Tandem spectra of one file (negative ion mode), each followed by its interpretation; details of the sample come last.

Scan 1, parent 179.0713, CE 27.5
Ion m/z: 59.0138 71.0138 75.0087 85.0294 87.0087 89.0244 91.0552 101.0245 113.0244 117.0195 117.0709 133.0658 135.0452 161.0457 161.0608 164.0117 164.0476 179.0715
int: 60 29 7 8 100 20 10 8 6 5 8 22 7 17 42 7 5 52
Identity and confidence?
Ion formula probably C10H11O3-. The call may need more than this one scan. Confidence 0.69.
Annotated peaks: m/z 179.0715 precursor | m/z 161.0608 C10H9O2- (H2O lost) | m/z 135.0452 C8H7O2- (C2H4O lost) | m/z 133.0658 C9H9O- (CH2O2 lost) | m/z 117.0709 C9H9- (CH2O3 lost) | m/z 113.0244 C5H5O3- (C5H6 lost) | m/z 101.0245 C4H5O3- (C6H6 lost) | m/z 91.0552 C7H7- (C3H4O3 lost) | m/z 89.0244 C3H5O3- (C7H6 lost) | m/z 87.0087 C3H3O3- (C7H8 lost) | m/z 85.0294 C4H5O2- (C6H6O lost) | m/z 75.0087 C2H3O3- | m/z 71.0138 C3H3O2- | m/z 59.0138 C2H3O2-

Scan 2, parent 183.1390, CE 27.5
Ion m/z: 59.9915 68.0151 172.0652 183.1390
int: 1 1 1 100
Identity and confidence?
Ion C11H19O2-, likely [M-H]- of C11H20O2; structure open.

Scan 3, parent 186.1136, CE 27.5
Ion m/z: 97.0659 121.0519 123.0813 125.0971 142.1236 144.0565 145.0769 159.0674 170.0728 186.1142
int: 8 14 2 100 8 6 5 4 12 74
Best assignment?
Ion formula probably C9H16NO3-. Confidence 0.87.
Annotated peaks: m/z 186.1142 precursor | m/z 142.1236 C8H16NO- (CO2 lost) | m/z 125.0971 C8H13O- (CH3NO2 lost) | m/z 97.0659 C6H9O- (C3H7NO2 lost)

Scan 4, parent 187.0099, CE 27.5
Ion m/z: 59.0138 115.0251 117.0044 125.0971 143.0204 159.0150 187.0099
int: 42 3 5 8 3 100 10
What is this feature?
Precursor loses CO to 159.0150.

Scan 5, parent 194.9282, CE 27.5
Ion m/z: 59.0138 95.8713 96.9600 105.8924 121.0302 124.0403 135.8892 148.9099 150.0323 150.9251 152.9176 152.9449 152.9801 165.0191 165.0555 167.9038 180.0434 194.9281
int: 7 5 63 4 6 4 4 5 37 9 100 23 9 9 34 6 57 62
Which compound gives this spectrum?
The ion at 96.9600 would be the monomer if this is a proton-bound dimer. Precursor loses C2H2O to 152.9176.

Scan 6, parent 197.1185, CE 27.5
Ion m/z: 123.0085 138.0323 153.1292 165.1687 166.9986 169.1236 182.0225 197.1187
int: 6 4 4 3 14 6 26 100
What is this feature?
Precursor loses CO to 169.1236, CO2 to 153.1292. By mass alone: 169.1236 C10H17O2-, 153.1292 C10H17O-.

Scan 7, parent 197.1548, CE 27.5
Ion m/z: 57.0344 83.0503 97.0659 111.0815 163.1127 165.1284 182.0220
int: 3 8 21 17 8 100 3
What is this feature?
Tentatively the lipid FA 11:1 methyl ester (C12H22O2, [M-H]-). Confidence 0.70.
Annotated peaks: m/z 165.1284 C11H17O- (CH4O lost) | m/z 163.1127 C11H15O- (CH6O lost) | m/z 111.0815 C7H11O- (C5H10O lost) | m/z 97.0659 C6H9O- | m/z 83.0503 C5H7O-

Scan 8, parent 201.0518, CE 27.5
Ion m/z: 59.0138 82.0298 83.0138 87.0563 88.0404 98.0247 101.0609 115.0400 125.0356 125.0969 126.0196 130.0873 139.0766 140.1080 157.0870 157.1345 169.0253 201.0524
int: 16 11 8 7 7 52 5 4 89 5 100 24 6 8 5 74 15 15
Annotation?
Ion C7H9N2O5-, likely [M-H]- of C7H10N2O5; structure open. Confidence 0.83.
Annotated peaks: m/z 201.0524 precursor | m/z 169.0253 C6H5N2O4- (CH4O lost) | m/z 126.0196 C5H4NO3- (C2H5NO2 lost) | m/z 125.0356 C5H5N2O2- (C2H4O3 lost) | m/z 101.0609 C5H9O2- (C2N2O3 lost) | m/z 98.0247 C4H4NO2- | m/z 88.0404 C3H6NO2- | m/z 87.0563 C3H7N2O- | m/z 83.0138 C4H3O2- | m/z 82.0298 C4H4NO- | m/z 59.0138 C2H3O2-
Chance of each structure for C7H10N2O5 [M-H]-: COC(=O)C=CC(=O)NC(N)C(=O)O, p=0.20 | CON1C(=O)NC(C(C)C(=O)O)C1=O (in silico), p=0.03 | other, p=0.77

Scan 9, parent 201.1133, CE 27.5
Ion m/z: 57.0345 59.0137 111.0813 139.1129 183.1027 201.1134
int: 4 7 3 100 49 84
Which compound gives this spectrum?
Ion formula probably C10H17O4-. The call may need more than this one scan. Confidence 0.77.
Annotated peaks: m/z 201.1134 precursor | m/z 183.1027 C10H15O3- (H2O lost) | m/z 139.1129 C9H15O- (CH2O3 lost) | m/z 59.0137 C2H3O2- | m/z 57.0345 C3H5O-

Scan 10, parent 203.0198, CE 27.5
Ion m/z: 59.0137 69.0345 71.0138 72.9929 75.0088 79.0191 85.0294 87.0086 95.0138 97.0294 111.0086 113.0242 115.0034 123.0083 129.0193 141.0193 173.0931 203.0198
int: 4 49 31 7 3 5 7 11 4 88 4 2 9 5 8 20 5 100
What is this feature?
[M-H]- of C7H8O7; best candidate, uncertain: Daucic acid, O=C(O)C1=CC(O)C(O)C(C(=O)O)O1. Confidence 0.62.
Annotated peaks: m/z 203.0198 precursor | m/z 141.0193 C6H5O4- (CH2O3 lost) | m/z 129.0193 C5H5O4- (C2H2O3 lost) | m/z 115.0034 C4H3O4- (C3H4O3 lost) | m/z 111.0086 C5H3O3- (C2H4O4 lost) | m/z 97.0294 C5H5O2- | m/z 95.0138 C5H3O2- | m/z 87.0086 C3H3O3- | m/z 85.0294 C4H5O2- | m/z 79.0191 C5H3O- | m/z 72.9929 C2HO3- | m/z 71.0138 C3H3O2- | m/z 69.0345 C4H5O- | m/z 59.0137 C2H3O2-
Chance of each structure for C7H8O7 [M-H]-: Daucic acid, O=C(O)C1=CC(O)C(O)C(C(=O)O)O1, p=0.62 | O=C(O)CC(O)C1OC(=O)C(O)=C1O, p=0.04 | other, p=0.34

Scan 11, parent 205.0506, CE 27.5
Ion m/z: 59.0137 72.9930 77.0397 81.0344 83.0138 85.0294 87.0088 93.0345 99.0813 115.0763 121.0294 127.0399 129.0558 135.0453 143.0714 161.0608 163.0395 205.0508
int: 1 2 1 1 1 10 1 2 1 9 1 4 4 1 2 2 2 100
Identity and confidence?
[M-H]- of C11H10O4; a weak lead is Isoeugenitol, Cc1cc(=O)c2c(O)cc(O)c(C)c2o1 or something close to it. Confidence 0.64.
Annotated peaks: m/z 205.0508 precursor | m/z 163.0395 C9H7O3- (C2H2O lost) | m/z 161.0608 C10H9O2- (CO2 lost) | m/z 135.0453 C8H7O2- (C3H2O2 lost) | m/z 121.0294 C7H5O2- (C4H4O2 lost) | m/z 93.0345 C6H5O- | m/z 87.0088 C3H3O3- | m/z 85.0294 C4H5O2- | m/z 83.0138 C4H3O2- | m/z 81.0344 C5H5O- | m/z 77.0397 C6H5- | m/z 72.9930 C2HO3- | m/z 59.0137 C2H3O2-
Chance of each structure for C11H10O4 [M-H]-: Isoeugenitol, Cc1cc(=O)c2c(O)cc(O)c(C)c2o1, p=0.33 | Eugenitol, Cc1cc(=O)c2c(O)c(C)c(O)cc2o1, p=0.11 | 6,8-dihydroxy-3,7-dimethylisocoumarin, Cc1cc2cc(O)c(C)c(O)c2c(=O)o1, p=0.05 | 6,8-dihydroxy-2,7-dimethylchromen-4-one, Cc1cc(=O)c2cc(O)c(C)c(O)c2o1, p=0.04 | 2,3,7-trimethylpyrano[2,3-b]pyran-4,5-dione, Cc1cc(=O)c2c(=O)c(C)c(C)oc2o1, p=0.04 | other, p=0.43

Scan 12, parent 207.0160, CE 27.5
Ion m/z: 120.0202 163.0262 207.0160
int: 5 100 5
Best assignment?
Ion C7H3N4O4-, likely [M-H]- of C7H4N4O4; structure open. Confidence 0.97.

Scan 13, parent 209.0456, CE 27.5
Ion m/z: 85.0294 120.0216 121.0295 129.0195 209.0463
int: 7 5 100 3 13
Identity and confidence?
[M-H]- of C10H10O5; best candidate, uncertain: 4-[(2-hydroxyethoxy)carbonyl]benzoic acid, O=C(O)c1ccc(C(=O)OCCO)cc1. Class: Benzene and substituted derivatives. Confidence 0.50.
Annotated peaks: m/z 209.0463 precursor | m/z 121.0295 C7H5O2- (C3H4O3 lost) | m/z 85.0294 C4H5O2-
Chance of each structure for C10H10O5 [M-H]-: 4-[(2-hydroxyethoxy)carbonyl]benzoic acid, O=C(O)c1ccc(C(=O)OCCO)cc1, p=0.50 | other, p=0.50

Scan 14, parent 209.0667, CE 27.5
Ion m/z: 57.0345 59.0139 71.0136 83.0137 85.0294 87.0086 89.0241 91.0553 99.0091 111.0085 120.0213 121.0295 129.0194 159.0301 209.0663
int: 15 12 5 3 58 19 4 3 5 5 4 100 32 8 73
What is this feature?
Ion C7H13O7-, likely [M-H]- of C7H14O7; structure open. Confidence 0.94.
Annotated peaks: m/z 209.0663 precursor | m/z 159.0301 C6H7O5- (CH6O2 lost) | m/z 129.0194 C5H5O4- (C2H8O3 lost) | m/z 111.0085 C5H3O3- (C2H10O4 lost) | m/z 99.0091 C4H3O3- | m/z 87.0086 C3H3O3- | m/z 85.0294 C4H5O2- | m/z 71.0136 C3H3O2- | m/z 59.0139 C2H3O2- | m/z 57.0345 C3H5O-
Chance of each structure for C7H14O7 [M-H]-: 2,4,5,6-tetrahydroxy-3-methoxyhexanoic acid, COC(C(O)C(=O)O)C(O)C(O)CO (in silico), p=0.12 | COC(CO)C(O)C(O)C(O)C(=O)O (in silico), p=0.03 | other, p=0.85

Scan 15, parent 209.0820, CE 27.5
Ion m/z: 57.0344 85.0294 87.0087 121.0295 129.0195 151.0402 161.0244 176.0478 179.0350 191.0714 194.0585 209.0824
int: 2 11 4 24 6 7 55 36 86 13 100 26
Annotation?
[M-H]- of C11H14O4, probably Sinapyl alcohol, COc1cc(C=CCO)cc(OC)c1O. Class: Phenols. Confidence 0.79.
Annotated peaks: m/z 209.0824 precursor | m/z 194.0585 C10H10O4-• | m/z 191.0714 C11H11O3- (H2O lost) | m/z 179.0350 C9H7O4- (C2H6 lost) | m/z 176.0478 C10H8O3-• | m/z 161.0244 C9H5O3- (C2H8O lost) | m/z 151.0402 C8H7O3- (*c1cc(OC)c(O)c(OC)c1) | m/z 129.0195 C5H5O4- (C6H8 lost) | m/z 121.0295 C7H5O2- (C4H8O2 lost) | m/z 85.0294 C4H5O2-
Chance of each structure for C11H14O4 [M-H]-: Sinapyl alcohol, COc1cc(C=CCO)cc(OC)c1O, p=0.79 | other, p=0.21

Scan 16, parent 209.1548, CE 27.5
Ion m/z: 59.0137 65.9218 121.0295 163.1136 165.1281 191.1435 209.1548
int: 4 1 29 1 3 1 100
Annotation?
Ion formula C13H21O2-; adduct and structure open.

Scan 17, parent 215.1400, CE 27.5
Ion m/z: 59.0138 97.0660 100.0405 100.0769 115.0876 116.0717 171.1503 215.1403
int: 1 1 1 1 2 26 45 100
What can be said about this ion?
[M-H]- of C10H20N2O3; probably Valylvaline, CC(C)C(N)C(=O)NC(C(=O)O)C(C)C or a near isomer. Class: Carboxylic acids and derivatives. Confidence 0.75.
Annotated peaks: m/z 215.1403 precursor | m/z 171.1503 C9H19N2O- (CO2 lost) | m/z 116.0717 C5H10NO2- (C5H9NO lost)
Chance of each structure for C10H20N2O3 [M-H]-: Valylvaline, CC(C)C(N)C(=O)NC(C(=O)O)C(C)C, p=0.75 | other, p=0.25

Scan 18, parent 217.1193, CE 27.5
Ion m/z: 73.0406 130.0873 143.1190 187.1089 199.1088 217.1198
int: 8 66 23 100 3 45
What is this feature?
[M-H]- of C9H18N2O4; probably Serylleucine, CC(C)CC(NC(=O)C(N)CO)C(=O)O or a near isomer. Class: Carboxylic acids and derivatives. Confidence 0.72.
Annotated peaks: m/z 217.1198 precursor | m/z 187.1089 C8H15N2O3- (CH2O lost) | m/z 143.1190 C7H15N2O- (C2H2O3 lost) | m/z 130.0873 C6H12NO2- (C3H5NO2 lost) | m/z 73.0406 C2H5N2O-
Chance of each structure for C9H18N2O4 [M-H]-: Serylleucine, CC(C)CC(NC(=O)C(N)CO)C(=O)O, p=0.39 | Ser-Ile, CCC(C)C(NC(=O)C(N)CO)C(=O)O, p=0.12 | other, p=0.49

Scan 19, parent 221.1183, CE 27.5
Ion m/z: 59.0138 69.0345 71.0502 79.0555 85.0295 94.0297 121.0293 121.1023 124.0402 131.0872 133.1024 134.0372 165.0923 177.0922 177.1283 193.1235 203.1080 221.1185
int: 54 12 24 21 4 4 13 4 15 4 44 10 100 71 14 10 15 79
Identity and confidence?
Tentatively the lipid FA 13:4;O (C13H18O3, [M-H]-). Confidence 0.56.
Annotated peaks: m/z 221.1185 precursor | m/z 203.1080 C13H15O2- (H2O lost) | m/z 193.1235 C12H17O2- (CO lost) | m/z 177.1283 C12H17O- (CO2 lost) | m/z 177.0922 C11H13O2- (C2H4O lost) | m/z 165.0923 C10H13O2- (C3H4O lost) | m/z 133.1024 C10H13- (C3H4O3 lost) | m/z 131.0872 C10H11- (C3H6O3 lost) | m/z 121.1023 C9H13- | m/z 121.0293 C7H5O2- | m/z 79.0555 C6H7- | m/z 71.0502 C4H7O- | m/z 69.0345 C4H5O- | m/z 59.0138 C2H3O2-

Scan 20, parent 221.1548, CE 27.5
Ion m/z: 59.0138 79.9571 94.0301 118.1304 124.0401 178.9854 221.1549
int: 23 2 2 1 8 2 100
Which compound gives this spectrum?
Ion C14H21O2-, likely [M-H]- of C14H22O2; structure open. Confidence 0.88.
Annotated peaks: m/z 221.1549 precursor | m/z 59.0138 C2H3O2-

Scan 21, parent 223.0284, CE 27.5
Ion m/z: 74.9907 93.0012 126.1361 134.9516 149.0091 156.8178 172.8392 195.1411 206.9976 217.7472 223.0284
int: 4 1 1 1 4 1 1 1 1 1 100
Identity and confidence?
Tentative formulas, best first: C7H11O6S- (score 0.63, explains 56%). If right, neutral C7H12O6S, [M-H]-. Under C7H11O6S-: fragment formulas: 206.9976 C6H7O6S-, 149.0091 C4H5O6-, 93.0012 C2H5O2S-, 74.9907 C2H3OS-.

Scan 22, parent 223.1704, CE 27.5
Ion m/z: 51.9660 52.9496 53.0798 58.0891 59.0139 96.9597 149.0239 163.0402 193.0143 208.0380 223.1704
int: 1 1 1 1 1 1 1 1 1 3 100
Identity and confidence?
Ion formula probably C14H23O2-.

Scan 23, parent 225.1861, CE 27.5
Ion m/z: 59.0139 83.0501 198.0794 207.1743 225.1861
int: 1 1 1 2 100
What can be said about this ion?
Ion C14H25O2-, likely [M-H]- of C14H26O2; structure open.

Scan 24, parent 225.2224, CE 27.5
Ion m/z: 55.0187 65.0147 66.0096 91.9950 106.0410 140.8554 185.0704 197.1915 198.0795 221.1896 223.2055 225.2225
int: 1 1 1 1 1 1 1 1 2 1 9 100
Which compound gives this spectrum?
By mass alone: 55.0187 C3H3O-.

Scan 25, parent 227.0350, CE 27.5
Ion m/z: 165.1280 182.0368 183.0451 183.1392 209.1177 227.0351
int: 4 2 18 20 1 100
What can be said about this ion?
Ion C13H7O4-, likely [M-H]- of C13H8O4; structure open.

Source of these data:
Source given for the study: Astragalus membranaceus
MS platform: Q Exactive
Dataset: Reference metabolome of Astragalus membranaceus, several tissues, redundant spectra removed
